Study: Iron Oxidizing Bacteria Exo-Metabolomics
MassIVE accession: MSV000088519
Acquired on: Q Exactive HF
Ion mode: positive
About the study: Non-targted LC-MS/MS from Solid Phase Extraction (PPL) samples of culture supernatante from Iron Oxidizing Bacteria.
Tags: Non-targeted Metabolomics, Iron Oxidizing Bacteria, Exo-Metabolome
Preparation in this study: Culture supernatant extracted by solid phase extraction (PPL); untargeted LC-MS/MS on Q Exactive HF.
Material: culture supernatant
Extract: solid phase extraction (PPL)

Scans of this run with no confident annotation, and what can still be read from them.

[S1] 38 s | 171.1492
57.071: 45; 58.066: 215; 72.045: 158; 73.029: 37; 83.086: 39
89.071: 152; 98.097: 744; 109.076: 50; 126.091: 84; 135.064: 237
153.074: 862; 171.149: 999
Composition C9H19N2O+; not identified further.
Chance of each structure: CC1(C)CC(=NO)CC(C)(C)N1 as [M+H]+ (8%); 6-amino-N-(3-hydroxypropyl)hexanamide, NCCCCCC(=O)NCCCO as [M+H-H2O]+ (7%); 6-amino-N-cyclopropylhexanamide, NCCCCCC(=O)NC1CC1 as [M+H]+ (5%); not listed (80%)
Peak assignments: 171.149 precursor; 126.091 C7H12NO+ loss of C2H7N; 109.076 C6H9N2+ loss of C3H10O; 98.097 C6H12N+ loss of C3H7NO; 89.071 C3H9N2O+ loss of C6H10; 83.086 C6H11+ loss of C3H8N2O; 72.045 C3H6NO+ loss of C6H13N; 58.066 C3H8N+; 57.071 C4H9+

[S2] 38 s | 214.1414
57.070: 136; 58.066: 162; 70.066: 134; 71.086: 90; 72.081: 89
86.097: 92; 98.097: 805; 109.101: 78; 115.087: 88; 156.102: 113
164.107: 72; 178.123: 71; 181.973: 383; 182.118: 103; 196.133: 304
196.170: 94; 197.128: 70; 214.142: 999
Likely Triisopropanolamine, CC(O)CN(CC(C)O)CC(C)O (C9H21NO3, [M+Na]+). This ion alone may not settle the call.
Peak assignments: 214.142 precursor; 109.101 C8H13+; 98.097 C6H12N+; 86.097 C5H12N+; 72.081 C4H10N+; 71.086 C5H11+; 70.066 C4H8N+; 58.066 C3H8N+; 57.070 C4H9+

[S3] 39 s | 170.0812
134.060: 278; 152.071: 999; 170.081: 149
Likely pyridoxine, Cc1ncc(CO)c(CO)c1O (C8H11NO3, [M+H]+).
Chance of each structure for C8H11NO3 [M+H]+: pyridoxine, Cc1ncc(CO)c(CO)c1O (89%); not listed (11%)
Peak assignments: 170.081 precursor; 152.071 C8H10NO2+ loss of H2O; 134.060 C8H8NO+ loss of 2 H2O

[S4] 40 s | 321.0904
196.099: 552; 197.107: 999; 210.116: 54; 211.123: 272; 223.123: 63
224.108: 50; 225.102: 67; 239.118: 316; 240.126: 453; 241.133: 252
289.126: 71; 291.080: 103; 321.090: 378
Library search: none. Formula candidates: C15H17N2O4S+ (score 0.78, explains 69%). The first would be C15H16N2O4S as [M+H]+. If C15H17N2O4S+: assigned ions: 291.080 C14H15N2O3S+, 241.133 C15H17N2O+, 239.118 C15H15N2O+, 225.102 C14H13N2O+, 224.108 C15H14NO+, 223.123 C15H15N2+, 211.123 C14H15N2+, 197.107 C13H13N2+. Mass differences fit CH2O to 291.080, SO3 to 241.133.

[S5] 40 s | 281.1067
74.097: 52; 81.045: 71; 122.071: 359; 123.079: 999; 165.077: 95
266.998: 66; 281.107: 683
[M+H]+ of C12H16N4O2S; best candidate, uncertain: Cc1ncc(Cn2c(C)c(CCO)sc2=O)c(N)n1.
Chance of each structure for C12H16N4O2S [M+H]+: Cc1ncc(Cn2c(C)c(CCO)sc2=O)c(N)n1 (65%); not listed (35%)
Peak assignments: 281.107 precursor; 165.077 C7H9N4O+; 123.079 C6H9N3+•; 122.071 C6H8N3+; 81.045 C4H5N2+; 74.097 C4H12N+

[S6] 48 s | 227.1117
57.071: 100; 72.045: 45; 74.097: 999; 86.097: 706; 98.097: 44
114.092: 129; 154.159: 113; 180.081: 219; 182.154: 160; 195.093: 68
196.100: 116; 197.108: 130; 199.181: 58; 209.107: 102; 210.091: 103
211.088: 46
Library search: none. No confident formula. By mass alone: 74.097 C4H12N+.

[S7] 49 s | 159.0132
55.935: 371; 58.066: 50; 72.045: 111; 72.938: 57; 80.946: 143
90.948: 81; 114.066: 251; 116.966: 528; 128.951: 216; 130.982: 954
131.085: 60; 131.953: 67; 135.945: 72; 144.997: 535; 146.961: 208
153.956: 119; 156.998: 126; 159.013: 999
Likely inorganic or metal-containing ion.

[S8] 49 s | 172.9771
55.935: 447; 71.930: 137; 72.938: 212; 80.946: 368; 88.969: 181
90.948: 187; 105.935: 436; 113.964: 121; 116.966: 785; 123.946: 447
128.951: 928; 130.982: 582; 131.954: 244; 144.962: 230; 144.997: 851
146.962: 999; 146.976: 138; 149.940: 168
Likely inorganic or metal-containing ion.

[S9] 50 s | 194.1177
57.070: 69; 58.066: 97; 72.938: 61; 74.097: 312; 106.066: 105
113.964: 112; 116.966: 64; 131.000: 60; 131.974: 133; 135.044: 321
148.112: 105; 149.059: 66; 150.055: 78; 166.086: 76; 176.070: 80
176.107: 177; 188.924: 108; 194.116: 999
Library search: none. Formula candidates: C11H16NO2+ (score 0.87, explains 43%). The first would be C11H15NO2 as [M+H]+. If C11H16NO2+: fragment formulas: 176.107 C11H14NO+, 166.086 C9H12NO2+, 150.055 C8H8NO2+, 149.059 C9H9O2+, 148.112 C10H14N+, 135.044 C8H7O2+, 106.066 C7H8N+, 74.097 C4H12N+, 58.066 C3H8N+, 57.070 C4H9+. Mass differences fit H2O to 176.107, C2H4 to 166.086, CH2O2 to 148.112, C3H9N to 135.044.

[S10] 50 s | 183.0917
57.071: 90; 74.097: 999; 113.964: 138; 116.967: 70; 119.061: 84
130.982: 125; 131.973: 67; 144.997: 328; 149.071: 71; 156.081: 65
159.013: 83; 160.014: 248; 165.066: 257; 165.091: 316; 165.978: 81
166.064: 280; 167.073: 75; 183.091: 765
Best ion formula, uncertain: C12H11N2+. This spectrum alone may not be enough to confirm it. Some main peaks are unassigned, so the spectrum may be mixed.

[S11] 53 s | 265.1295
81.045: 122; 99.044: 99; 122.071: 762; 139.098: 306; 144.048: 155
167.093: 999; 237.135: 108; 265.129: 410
Likely formula C12H16N4O3 ([M+H]+, ion C12H17N4O3+).
Peak assignments: 265.129 precursor; 237.135 C11H17N4O2+ loss of CO; 167.093 C7H11N4O+ loss of C5H6O2; 139.098 C6H11N4+; 122.071 C6H8N3+; 99.044 C5H7O2+; 81.045 C4H5N2+

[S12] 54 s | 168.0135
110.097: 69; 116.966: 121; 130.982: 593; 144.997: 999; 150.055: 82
Likely inorganic or metal-containing ion. A better scan would help confirm this.

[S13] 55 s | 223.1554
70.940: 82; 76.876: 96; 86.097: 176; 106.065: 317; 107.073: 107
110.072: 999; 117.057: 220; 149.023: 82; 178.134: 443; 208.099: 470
Best ion formula, uncertain: C11H19N4O+. This spectrum alone may not be enough to confirm it.
Chance of each structure for C11H18N4O [M+H]+: 2-amino-N-cyclopentyl-3-(1H-imidazol-5-yl)propanamide, NC(Cc1cnc[nH]1)C(=O)NC1CCCC1 (16%); 2-(cyclopentylamino)-3-(1H-imidazol-5-yl)propanamide, NC(=O)C(Cc1cnc[nH]1)NC1CCCC1 (8%); 2-amino-3-(1H-imidazol-5-yl)-1-piperidin-1-ylpropan-1-one, NC(Cc1cnc[nH]1)C(=O)N1CCCCC1 (4%); not listed (72%)
Peak assignments: 178.134 C10H16N3+ loss of CH3NO; 117.057 C8H7N+•; 110.072 C5H8N3+; 107.073 C7H9N+•; 106.065 C7H8N+; 86.097 C5H12N+

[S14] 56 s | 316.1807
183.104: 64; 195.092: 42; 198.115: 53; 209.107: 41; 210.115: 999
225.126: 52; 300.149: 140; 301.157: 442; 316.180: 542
Best ion formula, uncertain: C21H22N3+.
Chance of each structure for C21H21N3 [M+H]+: CC1=CC(=C(c2ccc(N)cc2)c2ccc(N)c(C)c2)C=CC1=N (27%); CN=C1C=CC(=C(c2ccc(N)cc2)c2ccc(NC)cc2)C=C1 (4%); not listed (69%)
Peak assignments: 316.180 precursor; 210.115 C14H14N2+•; 209.107 C14H13N2+; 195.092 C13H11N2+

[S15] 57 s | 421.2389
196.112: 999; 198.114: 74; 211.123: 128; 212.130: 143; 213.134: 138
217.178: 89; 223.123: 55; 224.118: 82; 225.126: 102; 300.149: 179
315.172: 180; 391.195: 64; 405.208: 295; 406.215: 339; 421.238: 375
Likely formula C28H28N4 ([M+H]+, ion C28H29N4+).
Peak assignments: 421.238 precursor; 406.215 C27H26N4+•; 405.208 C27H25N4+ loss of CH4; 300.149 C20H18N3+; 225.126 C14H15N3+•; 224.118 C14H14N3+; 223.123 C15H15N2+; 212.130 C14H16N2+•; 211.123 C14H15N2+; 196.112 C14H14N+

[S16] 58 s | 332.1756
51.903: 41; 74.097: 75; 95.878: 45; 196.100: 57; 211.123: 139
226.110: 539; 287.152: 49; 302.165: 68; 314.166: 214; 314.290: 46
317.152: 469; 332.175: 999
Best ion formula, uncertain: C21H22N3O+.
Peak assignments: 332.175 precursor; 317.152 C20H19N3O+•; 314.166 C21H20N3+ loss of H2O; 211.123 C14H15N2+; 196.100 C13H12N2+•; 74.097 C4H12N+

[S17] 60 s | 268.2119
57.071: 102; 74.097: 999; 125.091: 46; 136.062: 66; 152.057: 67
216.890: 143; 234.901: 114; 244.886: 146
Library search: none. No confident formula. By mass alone: 74.097 C4H12N+, 57.071 C4H9+.

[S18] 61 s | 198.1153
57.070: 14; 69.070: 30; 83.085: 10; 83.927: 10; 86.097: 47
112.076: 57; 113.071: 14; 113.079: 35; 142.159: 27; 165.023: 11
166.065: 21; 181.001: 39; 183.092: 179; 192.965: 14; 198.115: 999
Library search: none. No confident formula.

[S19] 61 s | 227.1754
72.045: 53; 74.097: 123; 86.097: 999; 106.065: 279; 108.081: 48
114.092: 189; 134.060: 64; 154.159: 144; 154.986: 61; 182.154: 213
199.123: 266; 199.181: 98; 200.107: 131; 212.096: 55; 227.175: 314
Tentatively Cyclo(L-leucyl-leucyl), CC(C)CC1NC(=O)C(CC(C)C)NC1=O or a related isomer (C12H22N2O2, [M+H]+).
Chance of each structure for C12H22N2O2 [M+H]+: Cyclo(L-leucyl-leucyl), CC(C)CC1NC(=O)C(CC(C)C)NC1=O (11%); not listed (89%)
Peak assignments: 227.175 precursor; 199.181 C11H23N2O+ loss of CO; 182.154 C11H20NO+ loss of CH3NO; 154.159 C10H20N+ loss of C2H3NO2; 114.092 C6H12NO+; 108.081 C7H10N+; 106.065 C7H8N+; 86.097 C5H12N+; 74.097 C4H12N+; 72.045 C3H6NO+

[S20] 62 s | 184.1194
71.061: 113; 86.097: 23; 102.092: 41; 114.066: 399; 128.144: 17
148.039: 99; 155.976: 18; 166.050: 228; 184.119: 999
Tentatively Simazine-2-hydroxy, CCNc1nc(O)nc(NCC)n1 or a related isomer (C7H13N5O, [M+H]+).
Chance of each structure for C7H13N5O [M+H]+: Simazine-2-hydroxy, CCNc1nc(O)nc(NCC)n1 (28%); not listed (72%)
Peak assignments: 184.119 precursor; 114.066 C4H8N3O+ loss of C3H6N2; 102.092 C5H12NO+ loss of C2H2N4; 86.097 C5H12N+ loss of C2H2N4O; 71.061 C3H7N2+

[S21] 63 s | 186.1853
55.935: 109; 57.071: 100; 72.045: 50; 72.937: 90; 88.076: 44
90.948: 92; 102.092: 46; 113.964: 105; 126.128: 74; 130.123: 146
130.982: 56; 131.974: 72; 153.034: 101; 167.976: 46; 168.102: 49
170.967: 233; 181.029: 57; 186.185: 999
Likely formula C11H23NO ([M+H]+, ion C11H24NO+).

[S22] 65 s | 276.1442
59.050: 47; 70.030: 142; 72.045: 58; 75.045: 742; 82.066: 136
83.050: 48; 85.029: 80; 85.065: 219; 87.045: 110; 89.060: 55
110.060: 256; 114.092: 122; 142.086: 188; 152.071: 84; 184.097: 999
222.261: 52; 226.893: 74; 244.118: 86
Likely formula C12H21NO6 ([M+H]+, ion C12H22NO6+).
Peak assignments: 244.118 C11H18NO5+ loss of CH4O; 184.097 C9H14NO3+ loss of C3H8O3; 142.086 C7H12NO2+; 114.092 C6H12NO+; 110.060 C6H8NO+; 89.060 C4H9O2+; 87.045 C4H7O2+; 85.065 C5H9O+; 85.029 C4H5O2+; 83.050 C5H7O+; 82.066 C5H8N+; 75.045 C3H7O2+; 72.045 C3H6NO+; 70.030 C3H4NO+; 59.050 C3H7O+

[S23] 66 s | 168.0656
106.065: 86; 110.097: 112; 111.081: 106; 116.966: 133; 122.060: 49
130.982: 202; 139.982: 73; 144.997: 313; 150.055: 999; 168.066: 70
Likely formula C8H9NO3 ([M+H]+, ion C8H10NO3+).
Peak assignments: 168.066 precursor; 150.055 C8H8NO2+ loss of H2O; 122.060 C7H8NO+ loss of CH2O2; 106.065 C7H8N+ loss of CH2O3

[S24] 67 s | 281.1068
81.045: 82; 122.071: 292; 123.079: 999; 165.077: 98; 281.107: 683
[M+H]+ of C12H16N4O2S; best candidate, uncertain: Cc1ncc(Cn2c(C)c(CCO)sc2=O)c(N)n1.
Chance of each structure for C12H16N4O2S [M+H]+: Cc1ncc(Cn2c(C)c(CCO)sc2=O)c(N)n1 (66%); not listed (34%)
Peak assignments: 281.107 precursor; 165.077 C7H9N4O+; 123.079 C6H9N3+•; 122.071 C6H8N3+; 81.045 C4H5N2+

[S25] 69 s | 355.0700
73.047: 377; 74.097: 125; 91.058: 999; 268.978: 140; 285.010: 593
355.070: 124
Likely siloxane background ion.
